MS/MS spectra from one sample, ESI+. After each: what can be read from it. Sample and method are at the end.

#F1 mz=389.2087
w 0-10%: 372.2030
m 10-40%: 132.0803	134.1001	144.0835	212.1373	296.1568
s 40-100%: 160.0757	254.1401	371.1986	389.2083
Ion formula probably C21H29N2O5+. Confidence 0.58. Retention time: 1.4 min.
Peak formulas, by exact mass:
132.0803 = C9H10N+
160.0757 = C10H10NO+
254.1401 = C13H20NO4+ loss of C8H9NO
371.1986 = C21H27N2O4+ loss of H2O
389.2083 = precursor

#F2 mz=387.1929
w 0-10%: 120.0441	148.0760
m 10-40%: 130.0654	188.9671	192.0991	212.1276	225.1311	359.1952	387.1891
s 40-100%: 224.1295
Ion C21H27N2O5+, likely [M+H]+ of C21H26N2O5; structure open. A better scan would help confirm this. Confidence 0.82. Retention time: 1.8 min.
Peak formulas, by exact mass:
120.0441 = C7H6NO+
130.0654 = C9H8N+
148.0760 = C9H10NO+
212.1276 = C11H18NO3+ loss of C10H9NO2
224.1295 = C12H18NO3+ loss of C9H9NO2
359.1952 = C20H27N2O4+ loss of CO
387.1891 = precursor

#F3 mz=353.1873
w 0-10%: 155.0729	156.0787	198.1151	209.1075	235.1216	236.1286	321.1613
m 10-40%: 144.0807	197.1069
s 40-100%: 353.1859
Ion formula probably C21H25N2O3+. Confidence 0.66. Retention time: 2.3 min.
Chance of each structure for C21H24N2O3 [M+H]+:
CC=C1CN2CCc3c([nH]c4ccccc34)C2CC1C(=COC)C(=O)O, p=0.09
3-oxo-coronaridine, CCC1CC2CC3(C(=O)OC)c4[nH]c5ccccc5c4CCN(C2=O)C13, p=0.08
COC(=O)C1=CN2CCc3c([nH]c4ccccc34)C2C2C1CC(O)C2C, p=0.05
other, p=0.78
Peak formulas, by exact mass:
144.0807 = C10H10N+
197.1069 = C13H13N2+ loss of C8H12O3
209.1075 = C14H13N2+ loss of C7H12O3
235.1216 = C16H15N2+ loss of C5H10O3
236.1286 = C13H18NO3+ loss of C8H7N
321.1613 = C20H21N2O2+ loss of CH4O
353.1859 = precursor

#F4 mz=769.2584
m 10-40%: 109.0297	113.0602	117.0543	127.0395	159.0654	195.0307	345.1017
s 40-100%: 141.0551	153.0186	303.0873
Ion C35H45O19+, likely [M+H]+ of C35H44O19; structure open. Confidence 0.76. Retention time: 2.6 min.
Peak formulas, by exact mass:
109.0297 = C6H5O2+
113.0602 = C6H9O2+
117.0543 = C5H9O3+
127.0395 = C6H7O3+
141.0551 = C7H9O3+
153.0186 = C7H5O4+
159.0654 = C7H11O4+
195.0307 = C9H7O5+
303.0873 = C16H15O6+
345.1017 = C11H21O12+

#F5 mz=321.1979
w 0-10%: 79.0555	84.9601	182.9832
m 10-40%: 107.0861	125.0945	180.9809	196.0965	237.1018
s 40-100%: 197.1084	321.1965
Ion formula probably C21H25N2O+. Confidence 0.54. Retention time: 2.9 min.
Peak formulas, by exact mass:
79.0555 = C6H7+
107.0861 = C8H11+
125.0945 = C8H13O+ loss of C13H12N2
197.1084 = C13H13N2+ loss of C8H12O
237.1018 = C15H13N2O+ loss of C6H12
321.1965 = precursor

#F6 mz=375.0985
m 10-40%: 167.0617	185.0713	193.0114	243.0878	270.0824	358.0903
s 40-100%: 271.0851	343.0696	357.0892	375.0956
Ion formula probably C21H15N2O5+. Confidence 0.67. Retention time: 2.9 min.
Chance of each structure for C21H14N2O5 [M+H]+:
N=c1ccc2c(-c3ccc(C(=O)O)cc3C(=O)O)c3ccc(N)cc3oc-2c1, p=0.16
2-(3-amino-6-iminoxanthen-9-yl)terephthalic acid, N=c1ccc2c(-c3cc(C(=O)O)ccc3C(=O)O)c3ccc(N)cc3oc-2c1, p=0.06
other, p=0.78
Peak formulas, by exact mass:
167.0617 = C11H7N2+
185.0713 = C11H9N2O+ loss of C10H6O4
193.0114 = C9H5O5+ loss of C12H10N2
271.0851 = C18H11N2O+ loss of C3H4O4
343.0696 = C20H11N2O4+ loss of CH4O
357.0892 = C21H13N2O4+ loss of H2O
375.0956 = precursor

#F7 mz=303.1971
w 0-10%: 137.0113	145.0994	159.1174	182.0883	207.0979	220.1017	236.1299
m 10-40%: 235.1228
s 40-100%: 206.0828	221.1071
Ion formula probably C19H27O3+. This ion alone may not settle the call. Much of the strong signal is not assigned to this ion. Retention time: 2.9 min.

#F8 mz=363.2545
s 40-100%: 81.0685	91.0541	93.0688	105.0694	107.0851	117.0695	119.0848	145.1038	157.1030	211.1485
Ion formula probably C22H35O4+. Confidence 0.90. Retention time: 3.0 min.
Peak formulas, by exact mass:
81.0685 = C6H9+
91.0541 = C7H7+
93.0688 = C7H9+
105.0694 = C8H9+
107.0851 = C8H11+
117.0695 = C9H9+
119.0848 = C9H11+
157.1030 = C12H13+

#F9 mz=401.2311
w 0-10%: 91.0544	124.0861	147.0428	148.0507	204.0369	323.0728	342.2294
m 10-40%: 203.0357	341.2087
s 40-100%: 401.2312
Ion formula probably C22H34NaO5+. Confidence 0.54. Retention time: 3.2 min.
Peak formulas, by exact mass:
91.0544 = C7H7+
341.2087 = C20H30NaO3+ loss of C2H4O2
401.2312 = precursor

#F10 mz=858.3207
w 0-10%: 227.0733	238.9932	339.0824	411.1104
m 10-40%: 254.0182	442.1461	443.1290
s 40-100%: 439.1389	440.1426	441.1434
Ion formula probably C42H52NO18+. This ion alone may not settle the call. Confidence 0.57. Retention time: 3.3 min.
Peak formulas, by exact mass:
439.1389 = C24H23O8+

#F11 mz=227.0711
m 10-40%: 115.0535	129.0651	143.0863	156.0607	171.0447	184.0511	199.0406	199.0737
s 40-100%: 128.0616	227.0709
Ion formula probably C14H11O3+. A better scan would help confirm this. Confidence 0.71. Retention time: 3.4 min.
Peak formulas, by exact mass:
115.0535 = C9H7+ loss of C5H4O3
143.0863 = C11H11+ loss of C3O3
171.0447 = C11H7O2+ loss of C3H4O
199.0406 = C12H7O3+ loss of C2H4
199.0737 = C13H11O2+ loss of CO
227.0709 = precursor

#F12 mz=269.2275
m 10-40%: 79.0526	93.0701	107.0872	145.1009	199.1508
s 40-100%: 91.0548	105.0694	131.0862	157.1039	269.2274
Ion formula probably C20H29+. Confidence 0.88. Retention time: 3.6 min.
Peak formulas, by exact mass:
79.0526 = C6H7+ loss of C14H22
91.0548 = C7H7+ loss of C13H22
93.0701 = C7H9+ loss of C13H20
105.0694 = C8H9+ loss of C12H20
107.0872 = C8H11+ loss of C12H18
131.0862 = C10H11+ loss of C10H18
145.1009 = C11H13+ loss of C9H16
269.2274 = precursor

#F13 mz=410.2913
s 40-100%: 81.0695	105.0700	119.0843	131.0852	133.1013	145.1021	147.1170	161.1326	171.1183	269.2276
Ion formula probably C23H40NO5+. Confidence 0.57. Retention time: 4.0 min.
Peak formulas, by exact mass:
81.0695 = C6H9+
105.0700 = C8H9+
119.0843 = C9H11+
131.0852 = C10H11+
133.1013 = C10H13+
145.1021 = C11H13+
147.1170 = C11H15+
161.1326 = C12H17+
171.1183 = C13H15+
269.2276 = C20H29+ loss of C3H11NO5

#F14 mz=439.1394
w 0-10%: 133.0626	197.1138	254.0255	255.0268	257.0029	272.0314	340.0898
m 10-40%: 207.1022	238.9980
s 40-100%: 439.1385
Tentatively CC=C(C)C(=O)OC(COc1c2occc2c(OC)c2ccc(=O)oc12)C(C)(C)O or a related isomer (C22H24O8, [M+Na]+). Confidence 0.58. Retention time: 4.8 min.
Chance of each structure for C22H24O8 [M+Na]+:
CC=C(C)C(=O)OC(COc1c2occc2c(OC)c2ccc(=O)oc12)C(C)(C)O, p=0.41
7H-Furo[3,2-g][1]benzopyran, 2-butenoic acid deriv., CC=C(C)C(=O)OC(COc1c2ccoc2c(OC)c2oc(=O)ccc12)C(C)(C)O, p=0.13
other, p=0.46
Peak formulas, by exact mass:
133.0626 = C7H10NaO+
207.1022 = C12H15O3+
257.0029 = C11H6NaO6+ loss of C11H18O2
439.1385 = precursor

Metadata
Acquired on: Maxis II HD Bruker q-TOF
Run type: standard
Material: methyl 18-hydroxy-1,3,11,12,14,15,16,17,18,19,20,21-dodecahydroyohimban-19-carboxylate
Project: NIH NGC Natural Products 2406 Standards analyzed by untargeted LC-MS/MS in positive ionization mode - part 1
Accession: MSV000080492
